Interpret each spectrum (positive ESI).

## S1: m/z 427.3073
strong (>30%): 121.0589 133.0850 315.1818 [C16H27O6+ loss of C8H16]
medium (5-30%): 85.0970 90.9712 150.0699 166.0906 175.0939 177.1146 191.1141 209.1126 221.1363 285.9768 311.8369 316.1752 327.2008 417.2400 427.3023 [precursor]
Tentatively CC(C)(C)CC(C)(C)c1ccc(OCCOCCOCCOCCOCCO)cc1 (C24H42O6, [M+H]+). Class: Benzene and substituted derivatives. This scan alone may not settle the call. It comes off at 743 s.
Candidates for C24H42O6 [M+H]+, with the chance of each: CC(C)(C)CC(C)(C)c1ccc(OCCOCCOCCOCCOCCO)cc1 0.61; CCCCCC(C)(C)c1ccc(OCCOCCOCCOCCOCCO)cc1 0.06; something else 0.33

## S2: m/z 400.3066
strong (>30%): 271.1547 [C14H23O5+ loss of C8H19N] 383.2798 [C22H39O5+ loss of NH3]
medium (5-30%): 89.0572 121.0609 133.0800 165.0906 [C10H13O2+] 272.1609 384.2807 400.3057 [precursor]
weak (<5%): 177.1116 203.0562 227.1161 233.1497 233.1887 273.1585 277.2250 380.3155 385.2736
Tentatively Triton X-45(n=4), CC(C)(C)CC(C)(C)c1ccc(OCCOCCOCCOCCO)cc1 (C22H38O5, [M+NH4]+). Class: Benzene and substituted derivatives. It comes off at 744 s.
Candidates for C22H38O5 [M+NH4]+, with the chance of each: Triton X-45(n=4), CC(C)(C)CC(C)(C)c1ccc(OCCOCCOCCOCCO)cc1 0.66; CCCCCC(C)(C)c1ccc(OCCOCCOCCOCCO)cc1 0.03; something else 0.31

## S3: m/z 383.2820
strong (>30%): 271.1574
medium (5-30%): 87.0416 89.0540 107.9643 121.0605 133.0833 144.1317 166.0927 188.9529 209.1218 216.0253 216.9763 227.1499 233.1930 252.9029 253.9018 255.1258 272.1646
The ion is C22H39O5+. This scan alone may not settle the call. Much of the strong signal is not assigned to this ion. It comes off at 744 s.

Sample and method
Acquired on: maXis 4G
Run type: blank
Project: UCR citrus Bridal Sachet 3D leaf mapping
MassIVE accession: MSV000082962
